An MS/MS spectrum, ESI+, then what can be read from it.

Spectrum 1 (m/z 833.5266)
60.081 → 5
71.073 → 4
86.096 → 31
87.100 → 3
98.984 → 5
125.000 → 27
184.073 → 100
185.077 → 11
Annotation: Likely multiply charged ion. Another ion of the same compound would help confirm this. The spectrum may be mixed. Retention 690 s. Collision energy 40.

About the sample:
Organism: Homo sapiens
MS platform: Thermo Q Exactive HF-X Orbitrap
Treatment: beta-glucan
Material: monocytes (cultured cells)
Method: reversed phase C18, positive mode
Run details: chromatography: Reversed phase; ACQUITY UPLC BEH C18 (100 x 2.1mm,1.7um); sample source: Cultured cells
Study: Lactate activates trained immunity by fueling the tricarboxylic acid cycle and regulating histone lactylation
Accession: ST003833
